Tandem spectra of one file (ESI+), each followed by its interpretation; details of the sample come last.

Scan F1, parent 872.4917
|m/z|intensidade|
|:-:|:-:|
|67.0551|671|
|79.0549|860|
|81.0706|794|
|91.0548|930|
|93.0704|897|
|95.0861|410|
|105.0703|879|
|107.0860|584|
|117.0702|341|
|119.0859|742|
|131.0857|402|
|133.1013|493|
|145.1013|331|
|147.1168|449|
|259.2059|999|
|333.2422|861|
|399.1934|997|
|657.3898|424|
Low-mass fragments fit 147.1168 C11H15+, 145.1013 C11H13+, 133.1013 C10H13+, 131.0857 C10H11+, 119.0859 C9H11+, 117.0702 C9H9+, 107.0860 C8H11+, 105.0703 C8H9+, 95.0861 C7H11+, 93.0704 C7H9+, 91.0548 C7H7+, 81.0706 C6H9+, 79.0549 C6H7+. Collision energy 27.5.

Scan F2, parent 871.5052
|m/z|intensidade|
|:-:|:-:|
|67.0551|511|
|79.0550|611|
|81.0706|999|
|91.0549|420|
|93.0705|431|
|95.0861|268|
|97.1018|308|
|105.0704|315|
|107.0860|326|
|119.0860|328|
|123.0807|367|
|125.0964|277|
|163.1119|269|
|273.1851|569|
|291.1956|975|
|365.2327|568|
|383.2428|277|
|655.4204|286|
Best ion formula, uncertain: C45H75O16+. Collision energy 27.5.
Fragment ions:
  383.2428 = C21H35O6+
  365.2327 = C21H33O5+
  291.1956 = C18H27O3+
  273.1851 = C18H25O2+
  163.1119 = C11H15O+
  125.0964 = C8H13O+
  123.0807 = C8H11O+
  119.0860 = C9H11+
  107.0860 = C8H11+
  105.0704 = C8H9+
  97.1018 = C7H13+
  95.0861 = C7H11+
  93.0705 = C7H9+
  91.0549 = C7H7+
  81.0706 = C6H9+
  79.0550 = C6H7+
  67.0551 = C5H7+

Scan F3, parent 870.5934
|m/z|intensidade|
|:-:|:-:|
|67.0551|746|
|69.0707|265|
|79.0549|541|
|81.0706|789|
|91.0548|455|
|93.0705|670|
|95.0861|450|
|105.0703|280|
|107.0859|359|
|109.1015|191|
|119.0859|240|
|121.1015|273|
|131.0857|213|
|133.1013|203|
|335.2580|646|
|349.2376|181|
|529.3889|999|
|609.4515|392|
Low-mass fragments fit 133.1013 C10H13+, 131.0857 C10H11+, 121.1015 C9H13+, 119.0859 C9H11+, 109.1015 C8H13+, 107.0859 C8H11+, 105.0703 C8H9+, 95.0861 C7H11+, 93.0705 C7H9+, 91.0548 C7H7+, 81.0706 C6H9+, 79.0549 C6H7+. Collision energy 27.5.

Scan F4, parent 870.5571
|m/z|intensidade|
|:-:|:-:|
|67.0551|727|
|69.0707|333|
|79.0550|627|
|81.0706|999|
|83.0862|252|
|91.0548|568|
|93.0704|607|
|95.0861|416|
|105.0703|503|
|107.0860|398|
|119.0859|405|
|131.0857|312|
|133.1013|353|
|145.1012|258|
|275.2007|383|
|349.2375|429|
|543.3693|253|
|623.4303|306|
Low-mass fragments fit 145.1012 C11H13+, 133.1013 C10H13+, 131.0857 C10H11+, 119.0859 C9H11+, 107.0860 C8H11+, 105.0703 C8H9+, 95.0861 C7H11+, 93.0704 C7H9+, 91.0548 C7H7+, 83.0862 C6H11+, 81.0706 C6H9+, 79.0550 C6H7+. Collision energy 27.5.

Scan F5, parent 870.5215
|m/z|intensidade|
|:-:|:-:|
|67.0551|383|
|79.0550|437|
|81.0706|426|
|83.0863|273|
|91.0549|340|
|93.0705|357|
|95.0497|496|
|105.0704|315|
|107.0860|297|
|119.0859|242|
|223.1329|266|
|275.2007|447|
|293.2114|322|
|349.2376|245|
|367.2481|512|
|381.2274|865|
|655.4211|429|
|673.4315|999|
Ion C45H76NO15+, likely [M+NH4]+ of C45H72O15; structure open. Collision energy 27.5.
Fragment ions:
  673.4315 = C39H61O9+ loss of C6H15NO6
  381.2274 = C21H33O6+
  367.2481 = C21H35O5+
  349.2376 = C21H33O4+
  293.2114 = C18H29O3+
  275.2007 = C18H27O2+
  223.1329 = C13H19O3+
  119.0859 = C9H11+
  107.0860 = C8H11+
  105.0704 = C8H9+
  95.0497 = C6H7O+
  93.0705 = C7H9+
  91.0549 = C7H7+
  83.0863 = C6H11+
  81.0706 = C6H9+
  79.0550 = C6H7+
  67.0551 = C5H7+

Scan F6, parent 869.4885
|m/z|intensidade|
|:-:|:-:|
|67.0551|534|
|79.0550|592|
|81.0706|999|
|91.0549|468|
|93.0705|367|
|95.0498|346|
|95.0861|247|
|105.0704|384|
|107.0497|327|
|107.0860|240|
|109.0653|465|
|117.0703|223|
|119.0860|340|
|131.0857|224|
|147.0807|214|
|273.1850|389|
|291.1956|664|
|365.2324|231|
Low-mass fragments fit 131.0857 C10H11+, 119.0860 C9H11+, 117.0703 C9H9+, 109.0653 C7H9O+, 107.0860 C8H11+, 107.0497 C7H7O+, 105.0704 C8H9+, 95.0861 C7H11+, 95.0498 C6H7O+, 93.0705 C7H9+, 91.0549 C7H7+. Collision energy 27.5.

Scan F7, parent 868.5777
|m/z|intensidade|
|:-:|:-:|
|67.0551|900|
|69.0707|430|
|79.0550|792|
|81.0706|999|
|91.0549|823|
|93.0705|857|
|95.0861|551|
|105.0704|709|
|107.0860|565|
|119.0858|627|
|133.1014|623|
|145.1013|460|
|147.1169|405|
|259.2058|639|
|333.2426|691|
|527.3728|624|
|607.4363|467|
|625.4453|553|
Low-mass fragments fit 147.1169 C11H15+, 145.1013 C11H13+, 133.1014 C10H13+, 119.0858 C9H11+, 107.0860 C8H11+, 105.0704 C8H9+, 95.0861 C7H11+, 93.0705 C7H9+, 91.0549 C7H7+, 81.0706 C6H9+. Collision energy 27.5.

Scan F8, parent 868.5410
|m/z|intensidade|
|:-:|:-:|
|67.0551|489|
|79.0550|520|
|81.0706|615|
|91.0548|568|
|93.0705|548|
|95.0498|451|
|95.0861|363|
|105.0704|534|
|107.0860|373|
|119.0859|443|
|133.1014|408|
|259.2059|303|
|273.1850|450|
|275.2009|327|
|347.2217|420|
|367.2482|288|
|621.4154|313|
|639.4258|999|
Ion C46H78NO14+, likely [M+NH4]+ of C46H74O14; structure open. Collision energy 27.5.
Fragment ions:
  367.2482 = C21H35O5+
  347.2217 = C21H31O4+
  275.2009 = C18H27O2+
  273.1850 = C18H25O2+
  259.2059 = C18H27O+
  133.1014 = C10H13+
  119.0859 = C9H11+
  107.0860 = C8H11+
  105.0704 = C8H9+
  95.0861 = C7H11+
  95.0498 = C6H7O+
  93.0705 = C7H9+
  91.0548 = C7H7+
  81.0706 = C6H9+
  79.0550 = C6H7+
  67.0551 = C5H7+

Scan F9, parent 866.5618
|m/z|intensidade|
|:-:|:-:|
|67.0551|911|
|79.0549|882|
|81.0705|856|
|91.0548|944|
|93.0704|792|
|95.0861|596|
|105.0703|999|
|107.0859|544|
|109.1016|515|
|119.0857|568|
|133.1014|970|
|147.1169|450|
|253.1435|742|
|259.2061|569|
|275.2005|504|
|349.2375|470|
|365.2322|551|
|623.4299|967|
Best ion formula, uncertain: C47H80NO13+. Collision energy 27.5.
Fragment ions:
  365.2322 = C21H33O5+
  349.2375 = C21H33O4+
  275.2005 = C18H27O2+
  259.2061 = C18H27O+
  253.1435 = C14H21O4+
  147.1169 = C11H15+
  133.1014 = C10H13+
  119.0857 = C9H11+
  109.1016 = C8H13+
  107.0859 = C8H11+
  105.0703 = C8H9+
  95.0861 = C7H11+
  93.0704 = C7H9+
  91.0548 = C7H7+
  81.0705 = C6H9+
  79.0549 = C6H7+
  67.0551 = C5H7+

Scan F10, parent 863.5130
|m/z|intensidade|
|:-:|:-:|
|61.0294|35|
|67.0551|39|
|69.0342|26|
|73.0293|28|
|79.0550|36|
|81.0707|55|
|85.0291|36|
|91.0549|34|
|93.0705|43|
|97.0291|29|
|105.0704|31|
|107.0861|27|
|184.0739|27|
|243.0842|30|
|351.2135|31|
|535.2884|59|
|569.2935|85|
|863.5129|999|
Low-mass fragments fit 107.0861 C8H11+, 105.0704 C8H9+, 97.0291 C5H5O2+, 93.0705 C7H9+, 91.0549 C7H7+, 85.0291 C4H5O2+. Collision energy 27.5.

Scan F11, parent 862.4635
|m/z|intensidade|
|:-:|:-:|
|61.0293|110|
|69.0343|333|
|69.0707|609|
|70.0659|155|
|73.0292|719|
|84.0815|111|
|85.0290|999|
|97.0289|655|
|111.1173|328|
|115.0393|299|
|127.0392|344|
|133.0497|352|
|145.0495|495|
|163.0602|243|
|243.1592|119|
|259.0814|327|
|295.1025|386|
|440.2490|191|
Best ion formula, uncertain: C38H72NO20+. Collision energy 27.5.
Fragment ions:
  440.2490 = C19H38NO10+
  295.1025 = C11H19O9+
  259.0814 = C11H15O7+
  243.1592 = C13H23O4+
  163.0602 = C6H11O5+
  145.0495 = C6H9O4+
  133.0497 = C5H9O4+
  127.0392 = C6H7O3+
  115.0393 = C5H7O3+
  111.1173 = C8H15+
  97.0289 = C5H5O2+
  85.0290 = C4H5O2+
  73.0292 = C3H5O2+
  69.0707 = C5H9+
  69.0343 = C4H5O+
  61.0293 = C2H5O2+

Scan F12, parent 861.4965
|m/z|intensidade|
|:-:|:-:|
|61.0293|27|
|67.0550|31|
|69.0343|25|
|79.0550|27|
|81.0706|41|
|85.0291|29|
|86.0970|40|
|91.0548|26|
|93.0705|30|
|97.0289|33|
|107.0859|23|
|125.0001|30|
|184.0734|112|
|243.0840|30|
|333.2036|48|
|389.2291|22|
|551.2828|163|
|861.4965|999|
Low-mass fragments fit 107.0859 C8H11+, 97.0289 C5H5O2+, 93.0705 C7H9+, 91.0548 C7H7+, 86.0970 C5H12N+, 85.0291 C4H5O2+, 81.0706 C6H9+. Collision energy 27.5.

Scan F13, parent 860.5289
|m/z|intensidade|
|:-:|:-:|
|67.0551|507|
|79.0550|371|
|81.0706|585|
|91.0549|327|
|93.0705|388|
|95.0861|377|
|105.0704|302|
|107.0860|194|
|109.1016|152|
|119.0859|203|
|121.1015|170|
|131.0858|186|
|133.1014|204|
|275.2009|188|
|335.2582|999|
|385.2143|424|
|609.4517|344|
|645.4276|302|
Low-mass fragments fit 133.1014 C10H13+, 131.0858 C10H11+, 121.1015 C9H13+, 119.0859 C9H11+, 109.1016 C8H13+, 107.0860 C8H11+, 105.0704 C8H9+, 95.0861 C7H11+, 93.0705 C7H9+, 91.0549 C7H7+, 81.0706 C6H9+. Collision energy 27.5.

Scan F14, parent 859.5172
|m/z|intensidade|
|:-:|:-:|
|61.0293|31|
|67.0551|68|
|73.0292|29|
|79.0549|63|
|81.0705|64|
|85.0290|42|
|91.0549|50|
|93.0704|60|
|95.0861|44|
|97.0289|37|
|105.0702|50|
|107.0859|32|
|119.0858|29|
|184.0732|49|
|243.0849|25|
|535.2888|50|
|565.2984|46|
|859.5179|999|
Low-mass fragments fit 119.0858 C9H11+, 107.0859 C8H11+, 105.0702 C8H9+, 97.0289 C5H5O2+, 95.0861 C7H11+, 93.0704 C7H9+, 91.0549 C7H7+, 85.0290 C4H5O2+, 81.0705 C6H9+, 79.0549 C6H7+. Collision energy 27.5.

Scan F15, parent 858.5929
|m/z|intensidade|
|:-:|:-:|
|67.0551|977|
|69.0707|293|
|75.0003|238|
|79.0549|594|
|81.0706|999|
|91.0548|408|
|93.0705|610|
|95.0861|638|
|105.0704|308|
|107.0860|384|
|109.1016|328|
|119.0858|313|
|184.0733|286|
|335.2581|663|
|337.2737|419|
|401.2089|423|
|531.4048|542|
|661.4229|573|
Low-mass fragments fit 119.0858 C9H11+, 109.1016 C8H13+, 107.0860 C8H11+, 105.0704 C8H9+, 95.0861 C7H11+, 93.0705 C7H9+, 91.0548 C7H7+, 81.0706 C6H9+, 79.0549 C6H7+. Collision energy 27.5.

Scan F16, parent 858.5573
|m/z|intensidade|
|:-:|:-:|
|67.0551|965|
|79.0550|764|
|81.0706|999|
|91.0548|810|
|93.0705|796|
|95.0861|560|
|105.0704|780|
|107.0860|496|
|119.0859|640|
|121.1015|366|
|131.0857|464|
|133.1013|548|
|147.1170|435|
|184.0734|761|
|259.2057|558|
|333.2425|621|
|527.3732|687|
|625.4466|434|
Low-mass fragments fit 147.1170 C11H15+, 133.1013 C10H13+, 131.0857 C10H11+, 121.1015 C9H13+, 119.0859 C9H11+, 107.0860 C8H11+, 105.0704 C8H9+, 95.0861 C7H11+, 93.0705 C7H9+, 91.0548 C7H7+, 81.0706 C6H9+. Collision energy 27.5.

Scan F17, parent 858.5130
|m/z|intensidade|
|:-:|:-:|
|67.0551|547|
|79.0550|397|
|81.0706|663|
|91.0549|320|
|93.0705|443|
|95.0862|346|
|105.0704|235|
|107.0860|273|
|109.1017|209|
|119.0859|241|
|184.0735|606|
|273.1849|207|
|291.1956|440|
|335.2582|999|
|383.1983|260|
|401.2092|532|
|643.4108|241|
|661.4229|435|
Low-mass fragments fit 119.0859 C9H11+, 109.1017 C8H13+, 107.0860 C8H11+, 105.0704 C8H9+, 95.0862 C7H11+, 93.0705 C7H9+, 91.0549 C7H7+. Collision energy 27.5.

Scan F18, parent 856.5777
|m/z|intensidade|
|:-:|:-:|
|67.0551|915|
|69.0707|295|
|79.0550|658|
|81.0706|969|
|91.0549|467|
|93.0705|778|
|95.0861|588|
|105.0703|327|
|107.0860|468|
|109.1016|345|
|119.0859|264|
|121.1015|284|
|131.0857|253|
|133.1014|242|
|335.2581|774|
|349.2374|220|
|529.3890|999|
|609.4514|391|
Low-mass fragments fit 133.1014 C10H13+, 131.0857 C10H11+, 121.1015 C9H13+, 119.0859 C9H11+, 109.1016 C8H13+, 107.0860 C8H11+, 105.0703 C8H9+, 95.0861 C7H11+, 93.0705 C7H9+, 91.0549 C7H7+, 81.0706 C6H9+. Collision energy 27.5.

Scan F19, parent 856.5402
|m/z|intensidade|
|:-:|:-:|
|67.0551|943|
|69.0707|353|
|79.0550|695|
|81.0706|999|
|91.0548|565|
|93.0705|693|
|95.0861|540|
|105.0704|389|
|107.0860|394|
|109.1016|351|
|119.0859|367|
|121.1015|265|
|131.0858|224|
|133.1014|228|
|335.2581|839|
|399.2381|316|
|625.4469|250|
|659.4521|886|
Low-mass fragments fit 133.1014 C10H13+, 131.0858 C10H11+, 121.1015 C9H13+, 119.0859 C9H11+, 109.1016 C8H13+, 107.0860 C8H11+, 105.0704 C8H9+, 95.0861 C7H11+, 93.0705 C7H9+, 91.0548 C7H7+, 81.0706 C6H9+. Collision energy 27.5.

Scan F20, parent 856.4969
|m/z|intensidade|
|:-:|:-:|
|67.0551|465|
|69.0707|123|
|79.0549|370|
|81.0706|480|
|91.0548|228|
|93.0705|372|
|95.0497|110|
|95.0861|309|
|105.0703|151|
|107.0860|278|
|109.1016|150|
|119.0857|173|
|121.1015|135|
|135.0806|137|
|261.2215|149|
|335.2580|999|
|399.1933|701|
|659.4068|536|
Best ion formula, uncertain: C44H75NO13P+. Collision energy 27.5.
Fragment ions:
  659.4068 = C38H60O7P+ loss of C6H15NO6
  399.1933 = C20H32O6P+
  335.2580 = C21H35O3+
  261.2215 = C18H29O+
  135.0806 = C9H11O+
  121.1015 = C9H13+
  119.0857 = C9H11+
  109.1016 = C8H13+
  107.0860 = C8H11+
  105.0703 = C8H9+
  95.0861 = C7H11+
  95.0497 = C6H7O+
  93.0705 = C7H9+
  91.0548 = C7H7+
  81.0706 = C6H9+
  79.0549 = C6H7+
  69.0707 = C5H9+
  67.0551 = C5H7+

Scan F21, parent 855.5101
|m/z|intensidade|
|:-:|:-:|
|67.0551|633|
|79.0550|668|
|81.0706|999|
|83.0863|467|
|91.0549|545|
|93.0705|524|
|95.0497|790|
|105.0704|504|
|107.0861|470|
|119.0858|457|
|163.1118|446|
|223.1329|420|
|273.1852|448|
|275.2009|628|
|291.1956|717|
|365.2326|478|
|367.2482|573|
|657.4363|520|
Low-mass fragments fit 163.1118 C11H15O+, 119.0858 C9H11+, 107.0861 C8H11+, 105.0704 C8H9+, 95.0497 C6H7O+, 93.0705 C7H9+, 91.0549 C7H7+, 83.0863 C6H11+, 81.0706 C6H9+. Collision energy 27.5.

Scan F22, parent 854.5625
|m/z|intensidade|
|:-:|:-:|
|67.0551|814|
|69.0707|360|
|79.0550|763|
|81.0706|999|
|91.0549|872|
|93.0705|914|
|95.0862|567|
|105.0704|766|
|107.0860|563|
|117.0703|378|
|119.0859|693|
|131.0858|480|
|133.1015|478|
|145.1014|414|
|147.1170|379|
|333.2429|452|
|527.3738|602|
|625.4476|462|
Low-mass fragments fit 147.1170 C11H15+, 145.1014 C11H13+, 133.1015 C10H13+, 131.0858 C10H11+, 119.0859 C9H11+, 117.0703 C9H9+, 107.0860 C8H11+, 105.0704 C8H9+, 95.0862 C7H11+, 93.0705 C7H9+, 91.0549 C7H7+. Collision energy 27.5.

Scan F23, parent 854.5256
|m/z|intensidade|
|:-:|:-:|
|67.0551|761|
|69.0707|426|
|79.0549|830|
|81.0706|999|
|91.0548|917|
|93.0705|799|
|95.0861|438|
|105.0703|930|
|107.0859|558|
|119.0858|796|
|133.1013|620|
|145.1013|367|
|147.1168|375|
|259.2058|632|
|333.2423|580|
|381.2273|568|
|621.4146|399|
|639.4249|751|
Low-mass fragments fit 147.1168 C11H15+, 145.1013 C11H13+, 133.1013 C10H13+, 119.0858 C9H11+, 107.0859 C8H11+, 105.0703 C8H9+, 95.0861 C7H11+, 93.0705 C7H9+, 91.0548 C7H7+, 81.0706 C6H9+, 79.0549 C6H7+. Collision energy 27.5.

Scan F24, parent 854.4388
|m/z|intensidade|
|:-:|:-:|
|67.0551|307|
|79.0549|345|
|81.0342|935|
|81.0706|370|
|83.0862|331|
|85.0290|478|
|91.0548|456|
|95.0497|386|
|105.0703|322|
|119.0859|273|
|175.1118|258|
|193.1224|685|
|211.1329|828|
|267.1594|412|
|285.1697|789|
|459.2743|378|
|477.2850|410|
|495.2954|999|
Best ion formula, uncertain: C39H68NO19+. Collision energy 27.5.
Fragment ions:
  495.2954 = C27H43O8+
  477.2850 = C27H41O7+
  459.2743 = C27H39O6+
  285.1697 = C15H25O5+
  267.1594 = C15H23O4+
  211.1329 = C12H19O3+
  193.1224 = C12H17O2+
  175.1118 = C12H15O+
  119.0859 = C9H11+
  105.0703 = C8H9+
  95.0497 = C6H7O+
  91.0548 = C7H7+
  85.0290 = C4H5O2+
  83.0862 = C6H11+
  81.0706 = C6H9+
  81.0342 = C5H5O+
  79.0549 = C6H7+
  67.0551 = C5H7+

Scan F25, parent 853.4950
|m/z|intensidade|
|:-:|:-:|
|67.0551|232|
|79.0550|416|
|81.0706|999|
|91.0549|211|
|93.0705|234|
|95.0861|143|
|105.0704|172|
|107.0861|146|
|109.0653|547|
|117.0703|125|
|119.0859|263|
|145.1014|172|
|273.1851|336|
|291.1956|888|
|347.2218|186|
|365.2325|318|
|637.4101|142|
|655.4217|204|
Low-mass fragments fit 145.1014 C11H13+, 119.0859 C9H11+, 117.0703 C9H9+, 109.0653 C7H9O+, 107.0861 C8H11+, 105.0704 C8H9+, 95.0861 C7H11+, 93.0705 C7H9+, 91.0549 C7H7+. Collision energy 27.5.

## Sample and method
Study organism: Begonia cucullata
Instrument: Q Exactive
Study: Reference metabolome of Begonia cucullata, several tissues, redundant spectra removed
